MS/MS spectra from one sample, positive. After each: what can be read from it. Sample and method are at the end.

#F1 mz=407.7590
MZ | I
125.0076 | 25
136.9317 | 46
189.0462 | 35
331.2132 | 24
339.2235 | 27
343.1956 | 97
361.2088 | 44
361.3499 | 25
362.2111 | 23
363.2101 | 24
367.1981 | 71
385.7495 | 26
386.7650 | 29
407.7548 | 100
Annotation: Formula: undetermined. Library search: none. Retention time: 452 s.

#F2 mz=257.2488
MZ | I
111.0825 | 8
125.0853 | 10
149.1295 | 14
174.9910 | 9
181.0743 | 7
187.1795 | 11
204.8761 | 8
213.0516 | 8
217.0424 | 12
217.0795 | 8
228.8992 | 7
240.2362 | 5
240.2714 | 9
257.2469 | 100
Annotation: Tentative composition C16H33O2+. This scan alone may not settle the call. Retention time: 438 s.

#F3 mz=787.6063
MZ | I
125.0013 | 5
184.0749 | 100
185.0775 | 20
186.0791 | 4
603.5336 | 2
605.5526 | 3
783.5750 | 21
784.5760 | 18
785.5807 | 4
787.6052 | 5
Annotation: Composition C44H85NO8P+; not identified further. Class: Glycerophospholipids. The selected precursor is its M+1 isotope peak. Confidence 0.96. Retention time: 445 s.

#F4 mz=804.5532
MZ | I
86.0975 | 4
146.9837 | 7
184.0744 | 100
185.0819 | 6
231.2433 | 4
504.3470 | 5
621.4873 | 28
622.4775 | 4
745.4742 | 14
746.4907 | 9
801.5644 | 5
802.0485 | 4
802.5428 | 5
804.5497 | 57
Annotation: Neutral losses: C3H9N to 745.4742. Likely the lipid PC 38:7 (C46H78NO8P, [M+H]+). Confidence 0.89. Retention time: 429 s.

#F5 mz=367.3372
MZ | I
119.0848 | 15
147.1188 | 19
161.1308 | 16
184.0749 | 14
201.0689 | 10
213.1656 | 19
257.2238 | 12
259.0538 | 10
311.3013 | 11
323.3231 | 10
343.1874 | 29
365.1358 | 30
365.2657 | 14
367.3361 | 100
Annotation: Formula: undetermined. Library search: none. Retention time: 399 s.

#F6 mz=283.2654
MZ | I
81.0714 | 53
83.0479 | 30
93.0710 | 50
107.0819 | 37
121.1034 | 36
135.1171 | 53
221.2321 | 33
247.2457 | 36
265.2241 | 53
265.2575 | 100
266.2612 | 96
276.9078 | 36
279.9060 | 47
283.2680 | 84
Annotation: Formula: undetermined. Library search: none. Retention time: 456 s.

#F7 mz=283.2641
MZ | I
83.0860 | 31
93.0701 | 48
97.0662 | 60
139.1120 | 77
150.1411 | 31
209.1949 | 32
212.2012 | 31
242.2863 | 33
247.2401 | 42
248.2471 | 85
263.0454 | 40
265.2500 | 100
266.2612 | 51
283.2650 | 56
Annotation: Composition C18H35O2+; not identified further. This scan alone may not settle the call. Retention time: 457 s.

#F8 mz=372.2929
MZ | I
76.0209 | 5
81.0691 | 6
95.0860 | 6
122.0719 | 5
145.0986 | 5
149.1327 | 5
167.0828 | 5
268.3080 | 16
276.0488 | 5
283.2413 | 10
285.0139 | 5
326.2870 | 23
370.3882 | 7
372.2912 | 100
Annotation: Neutral losses: CH2O2 to 326.2870. Tentative composition C21H42NO2S+. This scan alone may not settle the call. Retention time: 416 s.

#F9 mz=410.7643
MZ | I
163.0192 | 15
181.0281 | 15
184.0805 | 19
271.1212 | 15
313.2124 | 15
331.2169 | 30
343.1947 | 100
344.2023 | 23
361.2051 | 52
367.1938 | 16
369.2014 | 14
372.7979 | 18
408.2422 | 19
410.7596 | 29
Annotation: Formula: undetermined. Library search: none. Retention time: 403 s.

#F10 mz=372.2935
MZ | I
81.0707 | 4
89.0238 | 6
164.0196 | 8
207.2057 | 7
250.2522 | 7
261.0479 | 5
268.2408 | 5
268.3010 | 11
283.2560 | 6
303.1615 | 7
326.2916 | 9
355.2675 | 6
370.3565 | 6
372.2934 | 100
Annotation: Neutral losses: NH3 to 355.2675. Tentative composition C21H42NO2S+. This scan alone may not settle the call. Retention time: 414 s.

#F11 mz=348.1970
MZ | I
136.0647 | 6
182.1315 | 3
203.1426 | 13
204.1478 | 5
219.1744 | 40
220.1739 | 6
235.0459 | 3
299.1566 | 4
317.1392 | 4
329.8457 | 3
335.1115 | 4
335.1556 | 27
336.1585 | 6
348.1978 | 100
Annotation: Tentative composition C23H26NO2+. Retention time: 421 s.

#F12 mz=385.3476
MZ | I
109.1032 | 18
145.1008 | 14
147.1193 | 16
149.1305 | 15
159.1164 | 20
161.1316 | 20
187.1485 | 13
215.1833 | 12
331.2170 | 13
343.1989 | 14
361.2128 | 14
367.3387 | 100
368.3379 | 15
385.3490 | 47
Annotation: Composition C27H45O+; not identified further. Retention time: 401 s.

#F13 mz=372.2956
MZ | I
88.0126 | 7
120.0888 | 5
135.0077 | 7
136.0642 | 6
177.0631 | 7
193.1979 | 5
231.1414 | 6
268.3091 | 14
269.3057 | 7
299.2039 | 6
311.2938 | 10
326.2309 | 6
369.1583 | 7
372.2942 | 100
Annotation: Tentative composition C21H42NO2S+. This scan alone may not settle the call. Retention time: 415 s.

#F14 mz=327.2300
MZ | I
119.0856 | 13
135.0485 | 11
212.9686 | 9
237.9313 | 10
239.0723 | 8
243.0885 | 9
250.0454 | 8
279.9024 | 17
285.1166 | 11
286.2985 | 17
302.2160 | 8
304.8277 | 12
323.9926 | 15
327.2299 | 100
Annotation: Composition C20H32NaO2+; not identified further. Another ion of the same compound would help confirm this. Retention time: 399 s.

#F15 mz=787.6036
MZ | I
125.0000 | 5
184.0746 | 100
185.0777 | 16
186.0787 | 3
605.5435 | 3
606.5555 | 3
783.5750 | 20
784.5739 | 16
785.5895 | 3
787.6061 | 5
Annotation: Composition C44H85NO8P+; not identified further. The selected precursor is its M+1 isotope peak. Confidence 0.93. Retention time: 453 s.

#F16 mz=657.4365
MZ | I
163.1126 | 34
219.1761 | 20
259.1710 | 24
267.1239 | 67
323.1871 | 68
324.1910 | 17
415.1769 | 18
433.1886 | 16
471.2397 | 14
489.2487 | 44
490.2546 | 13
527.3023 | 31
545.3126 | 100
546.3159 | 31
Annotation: [M+H]+ of C39H60O8; a weak lead is CC(C)(C)c1cc(CCC(=O)OCC(CO)(CO)COC(=O)CCc2cc(C(C)(C)C)c(O)c(C(C)(C)C)c2)cc(C(C)(C)C)c1O or something close to it. Confidence 0.52. Retention time: 422 s.
Chance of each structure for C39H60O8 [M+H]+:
- CC(C)(C)c1cc(CCC(=O)OCC(CO)(CO)COC(=O)CCc2cc(C(C)(C)C)c(O)c(C(C)(C)C)c2)cc(C(C)(C)C)c1O, p=36%
- CC(C)(C)c1cc(CCC(=O)OCC(C)(COC(=O)CCc2cc(C(C)(C)C)c(O)c(C(C)(C)C)c2)C(O)O)cc(C(C)(C)C)c1O, p=4%
- none of these, p=60%

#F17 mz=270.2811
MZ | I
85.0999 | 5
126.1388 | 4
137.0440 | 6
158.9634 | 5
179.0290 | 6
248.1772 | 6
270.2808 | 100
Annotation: Tentative composition C17H36NO+. This scan alone may not settle the call. Retention time: 440 s.

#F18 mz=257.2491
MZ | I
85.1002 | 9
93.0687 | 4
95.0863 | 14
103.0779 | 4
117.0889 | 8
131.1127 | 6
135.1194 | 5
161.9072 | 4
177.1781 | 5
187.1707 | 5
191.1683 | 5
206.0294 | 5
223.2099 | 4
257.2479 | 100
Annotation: Likely formula C16H32O2 ([M+H]+, ion C16H33O2+). Retention time: 440 s.

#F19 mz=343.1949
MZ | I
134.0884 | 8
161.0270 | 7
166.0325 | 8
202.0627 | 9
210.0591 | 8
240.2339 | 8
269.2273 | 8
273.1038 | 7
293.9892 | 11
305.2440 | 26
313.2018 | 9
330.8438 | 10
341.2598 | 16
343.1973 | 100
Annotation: Formula: undetermined. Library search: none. Retention time: 400 s.

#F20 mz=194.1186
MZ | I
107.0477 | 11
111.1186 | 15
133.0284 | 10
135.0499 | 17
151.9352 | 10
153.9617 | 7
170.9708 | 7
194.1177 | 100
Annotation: Tentative composition C11H16NO2+. This scan alone may not settle the call. Retention time: 416 s.

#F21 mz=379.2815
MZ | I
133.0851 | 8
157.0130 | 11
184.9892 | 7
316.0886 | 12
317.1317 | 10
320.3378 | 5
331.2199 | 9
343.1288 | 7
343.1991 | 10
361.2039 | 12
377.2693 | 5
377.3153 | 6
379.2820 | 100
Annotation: Composition C21H40NaO4+; not identified further. Another ion of the same compound would help confirm this. Retention time: 404 s.

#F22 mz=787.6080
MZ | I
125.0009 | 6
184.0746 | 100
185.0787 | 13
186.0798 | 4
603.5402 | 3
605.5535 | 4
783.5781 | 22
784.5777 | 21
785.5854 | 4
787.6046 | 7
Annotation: Tentative composition C44H85NO8P+. Class: Glycerophospholipids. The selected precursor is its M+1 isotope peak. Confidence 0.86. Retention time: 456 s.

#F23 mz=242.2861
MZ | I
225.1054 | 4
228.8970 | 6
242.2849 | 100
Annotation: Tentative composition C16H36N+. This scan alone may not settle the call. Retention time: 418 s.

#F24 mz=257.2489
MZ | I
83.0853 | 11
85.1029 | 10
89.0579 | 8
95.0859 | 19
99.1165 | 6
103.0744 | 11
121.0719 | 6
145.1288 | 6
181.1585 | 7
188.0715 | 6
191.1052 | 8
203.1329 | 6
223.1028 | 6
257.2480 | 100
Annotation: [M+H]+ of C16H32O2; a weak lead is Ethyl myristate, CCCCCCCCCCCCCC(=O)OCC or something close to it. Retention time: 439 s.

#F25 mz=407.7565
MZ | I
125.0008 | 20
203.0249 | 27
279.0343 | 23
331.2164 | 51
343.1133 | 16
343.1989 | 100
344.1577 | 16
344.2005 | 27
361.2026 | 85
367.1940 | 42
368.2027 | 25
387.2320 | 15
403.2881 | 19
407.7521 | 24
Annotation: Formula: undetermined. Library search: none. Retention time: 425 s.

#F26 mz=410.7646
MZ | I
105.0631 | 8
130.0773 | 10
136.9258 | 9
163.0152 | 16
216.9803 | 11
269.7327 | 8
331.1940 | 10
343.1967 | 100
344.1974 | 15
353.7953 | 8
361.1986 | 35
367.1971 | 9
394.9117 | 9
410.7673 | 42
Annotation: Formula: undetermined. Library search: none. Retention time: 405 s.

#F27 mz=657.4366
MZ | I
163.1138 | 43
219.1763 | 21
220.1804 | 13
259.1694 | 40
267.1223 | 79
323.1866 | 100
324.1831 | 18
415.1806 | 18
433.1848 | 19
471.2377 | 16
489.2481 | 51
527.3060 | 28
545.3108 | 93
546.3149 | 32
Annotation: [M+H]+ of C39H60O8; a weak lead is CC(C)(C)c1cc(CCC(=O)OCC(CO)(CO)COC(=O)CCc2cc(C(C)(C)C)c(O)c(C(C)(C)C)c2)cc(C(C)(C)C)c1O or something close to it. Confidence 0.52. Retention time: 419 s.
Chance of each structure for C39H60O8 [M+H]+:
- CC(C)(C)c1cc(CCC(=O)OCC(CO)(CO)COC(=O)CCc2cc(C(C)(C)C)c(O)c(C(C)(C)C)c2)cc(C(C)(C)C)c1O, p=35%
- CC(C)(C)c1cc(CCC(=O)OCC(C)(COC(=O)CCc2cc(C(C)(C)C)c(O)c(C(C)(C)C)c2)C(O)O)cc(C(C)(C)C)c1O, p=4%
- none of these, p=61%

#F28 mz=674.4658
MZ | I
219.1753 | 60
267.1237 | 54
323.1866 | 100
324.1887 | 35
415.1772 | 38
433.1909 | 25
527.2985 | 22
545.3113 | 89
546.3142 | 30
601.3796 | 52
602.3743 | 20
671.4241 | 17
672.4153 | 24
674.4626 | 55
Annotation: Tentatively CC(C)(C)c1cc(CCC(=O)OCC(CO)(CO)COC(=O)CCc2cc(C(C)(C)C)c(O)c(C(C)(C)C)c2)cc(C(C)(C)C)c1O (C39H60O8, [M+NH4]+). This scan alone may not settle the call. Confidence 0.65. Retention time: 425 s.
Chance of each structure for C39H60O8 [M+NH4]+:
- CC(C)(C)c1cc(CCC(=O)OCC(CO)(CO)COC(=O)CCc2cc(C(C)(C)C)c(O)c(C(C)(C)C)c2)cc(C(C)(C)C)c1O, p=65%
- none of these, p=35%

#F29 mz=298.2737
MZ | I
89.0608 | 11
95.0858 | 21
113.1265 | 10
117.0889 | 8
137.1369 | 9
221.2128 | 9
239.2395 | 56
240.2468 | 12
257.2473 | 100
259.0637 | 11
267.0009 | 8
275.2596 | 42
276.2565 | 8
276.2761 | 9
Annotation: Composition C18H36NO2+; not identified further. This scan alone may not settle the call. Confidence 0.95. Retention time: 442 s.

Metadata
Organism or sample type: Mus musculus
Instrument: Bruker impact HD (Q-TOF)
Preparation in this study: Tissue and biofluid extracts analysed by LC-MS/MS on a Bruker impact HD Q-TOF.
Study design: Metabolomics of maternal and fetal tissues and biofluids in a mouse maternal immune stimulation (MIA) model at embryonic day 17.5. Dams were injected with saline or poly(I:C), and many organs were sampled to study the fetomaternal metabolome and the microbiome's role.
Treatment: poly(I:C) (maternal immune stimulation)
Material: maternal brain
Time: embryonic day 17.5
Data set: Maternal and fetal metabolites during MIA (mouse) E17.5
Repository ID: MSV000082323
